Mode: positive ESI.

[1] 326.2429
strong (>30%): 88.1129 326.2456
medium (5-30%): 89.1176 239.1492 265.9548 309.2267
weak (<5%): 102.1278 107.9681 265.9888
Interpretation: Fragments with one fitting formula: 88.1129 C5H14N+. Tentative formulas, best first: C17H32N3O3+ (40% of fragment height). Eluted at 14.0 min.

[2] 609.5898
strong (>30%): 609.5918 [C38H77N2O3+ (precursor)]
medium (5-30%): 282.2815 310.3133 325.3228 [C20H41N2O+] 343.3337 [C20H43N2O2+] 353.3517 [C22H45N2O+] 371.3621 [C22H47N2O2+] 591.5818 [C38H75N2O2+]
weak (<5%): 311.2915 326.3066 [C20H40NO2+] 353.3746 354.3396 592.5597
Interpretation: Likely formula C38H76N2O3 ([M+H]+, ion C38H77N2O3+). Class: Fatty Acyls. Eluted at 7.4 min.

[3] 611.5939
strong (>30%): 369.3401 593.5889 [C39H77O3+]
medium (5-30%): 313.2757 [C19H37O3+] 341.3032 [C21H41O3+] 611.5914 [C39H79O4+ (precursor)]
weak (<5%): 341.3186
Interpretation: Ion formula probably C39H79O4+. Eluted at 9.2 min.

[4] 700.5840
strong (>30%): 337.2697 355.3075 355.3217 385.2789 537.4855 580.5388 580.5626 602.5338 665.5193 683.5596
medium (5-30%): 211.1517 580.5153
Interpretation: Mass differences fit NH3 to 683.5596. Tentative formulas, best first: C39H78N3O7+ (87% of fragment height). Eluted at 8.2 min.

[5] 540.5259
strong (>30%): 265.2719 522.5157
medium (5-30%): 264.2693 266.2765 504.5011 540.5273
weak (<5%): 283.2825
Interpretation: Composition C34H68NO3+; not identified further. What was isolated is the M+2 isotope of that ion. Eluted at 6.8 min.

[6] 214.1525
strong (>30%): 127.0866 [C6H11N2O+] 197.1272 [C10H17N2O2+] 214.1542 [C10H20N3O2+ (precursor)]
medium (5-30%): 85.0409 88.1130 [C5H14N+] 113.0344 [C4H5N2O2+] 113.9501 127.0375 154.9774 155.0810 [C7H11N2O2+] 172.1441 [C8H18N3O+] 172.9878
weak (<5%): 112.9675 130.1010
Interpretation: Likely formula C10H19N3O2 ([M+H]+, ion C10H20N3O2+). Eluted at 14.4 min.

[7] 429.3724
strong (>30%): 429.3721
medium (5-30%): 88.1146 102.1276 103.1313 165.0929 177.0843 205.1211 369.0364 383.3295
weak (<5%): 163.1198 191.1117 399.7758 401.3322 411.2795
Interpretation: Ion formula probably C29H49O2+. Eluted at 9.8 min.

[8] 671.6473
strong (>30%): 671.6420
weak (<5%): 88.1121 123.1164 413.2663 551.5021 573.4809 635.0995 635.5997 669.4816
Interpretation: Fragments with one fitting formula: 123.1164 C9H15+, 88.1121 C5H14N+. Eluted at 12.2 min.

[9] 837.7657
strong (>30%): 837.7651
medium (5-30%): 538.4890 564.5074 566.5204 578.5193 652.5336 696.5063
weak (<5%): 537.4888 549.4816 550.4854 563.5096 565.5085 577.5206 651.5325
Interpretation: Ion formula probably C51H101N2O6+. This ion alone may not settle the call. Eluted at 10.3 min.

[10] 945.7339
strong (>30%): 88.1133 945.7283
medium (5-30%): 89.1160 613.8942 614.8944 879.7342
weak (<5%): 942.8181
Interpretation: Ion formula probably C59H102KO6+. This ion alone may not settle the call. Eluted at 10.4 min.

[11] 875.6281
strong (>30%): 651.5355
medium (5-30%): 760.5839 774.5448 [C45H77NO7P+] 875.6294 [C50H88N2O8P+ (precursor)]
Interpretation: Ion formula probably C50H88N2O8P+. This ion alone may not settle the call. Eluted at 6.9 min.

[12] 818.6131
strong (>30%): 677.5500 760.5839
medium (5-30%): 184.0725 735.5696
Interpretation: Ion formula probably C48H85NO7P+. Eluted at 6.7 min.

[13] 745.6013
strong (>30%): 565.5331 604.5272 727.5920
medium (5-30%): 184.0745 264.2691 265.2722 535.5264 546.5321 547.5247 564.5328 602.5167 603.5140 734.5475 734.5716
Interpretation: A weak lead: HexCer 36:1;O3, C42H81NO9, [M+H]+. What was isolated is the M+1 isotope of that ion. Eluted at 6.5 min.

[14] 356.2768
strong (>30%): 88.1134 227.1273 [C12H19O4+] 356.2791 [C20H38NO4+ (precursor)]
medium (5-30%): 57.0729 102.1281 [C6H16N+] 121.0637 [C8H9O+] 165.0911 [C10H13O2+] 242.9236 249.1855 253.1434 260.9344 295.9585 296.1945 339.2509 [C20H35O4+]
Interpretation: Ion formula probably C20H38NO4+. Eluted at 13.1 min.

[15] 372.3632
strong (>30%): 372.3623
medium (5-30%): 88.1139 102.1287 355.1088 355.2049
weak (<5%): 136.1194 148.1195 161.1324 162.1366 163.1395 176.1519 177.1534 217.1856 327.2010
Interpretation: Fragments with one fitting formula: 161.1324 C12H17+, 102.1287 C6H16N+. Eluted at 11.1 min.

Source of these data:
Organism: Mus musculus
Study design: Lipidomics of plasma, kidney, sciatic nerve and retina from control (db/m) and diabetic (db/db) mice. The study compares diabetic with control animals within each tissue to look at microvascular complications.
Material: retina
Enos background: +/+
Genotype: db/m
Health: control
Title: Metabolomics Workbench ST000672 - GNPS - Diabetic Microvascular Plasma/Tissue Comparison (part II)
